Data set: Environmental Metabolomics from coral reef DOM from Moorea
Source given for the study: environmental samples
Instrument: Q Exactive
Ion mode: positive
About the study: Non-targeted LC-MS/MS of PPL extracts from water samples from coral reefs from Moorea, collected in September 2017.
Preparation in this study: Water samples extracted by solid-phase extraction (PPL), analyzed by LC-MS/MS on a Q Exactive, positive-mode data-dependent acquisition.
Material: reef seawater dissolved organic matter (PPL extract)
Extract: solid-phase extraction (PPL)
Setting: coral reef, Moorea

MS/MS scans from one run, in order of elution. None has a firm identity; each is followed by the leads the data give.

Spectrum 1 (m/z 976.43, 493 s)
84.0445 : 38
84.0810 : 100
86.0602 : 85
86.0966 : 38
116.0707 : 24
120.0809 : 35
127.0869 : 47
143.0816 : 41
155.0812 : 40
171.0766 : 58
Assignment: By mass alone: 171.0766 C7H11N2O3+, 155.0812 C7H11N2O2+, 143.0816 C6H11N2O2+, 127.0869 C6H11N2O+, 120.0809 C8H10N+, 116.0707 C5H10NO2+, 86.0966 C5H12N+, 86.0602 C4H8NO+, 84.0810 C5H10N+, 84.0445 C4H6NO+. Formula: undetermined. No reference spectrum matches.

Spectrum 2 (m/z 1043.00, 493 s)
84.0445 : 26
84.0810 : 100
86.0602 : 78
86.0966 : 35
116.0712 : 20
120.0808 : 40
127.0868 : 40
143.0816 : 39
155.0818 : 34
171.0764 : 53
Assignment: By mass alone: 171.0764 C7H11N2O3+, 155.0818 C7H11N2O2+, 143.0816 C6H11N2O2+, 127.0868 C6H11N2O+, 120.0808 C8H10N+, 116.0712 C5H10NO2+, 86.0966 C5H12N+, 86.0602 C4H8NO+, 84.0810 C5H10N+, 84.0445 C4H6NO+. Formula: undetermined. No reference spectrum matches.

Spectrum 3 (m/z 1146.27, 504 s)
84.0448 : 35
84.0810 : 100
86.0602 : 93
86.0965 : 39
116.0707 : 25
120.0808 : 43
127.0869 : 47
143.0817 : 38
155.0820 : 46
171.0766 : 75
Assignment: By mass alone: 171.0766 C7H11N2O3+, 155.0820 C7H11N2O2+, 143.0817 C6H11N2O2+, 127.0869 C6H11N2O+, 120.0808 C8H10N+, 116.0707 C5H10NO2+, 86.0965 C5H12N+, 86.0602 C4H8NO+, 84.0810 C5H10N+, 84.0448 C4H6NO+. Formula: undetermined. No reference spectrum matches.
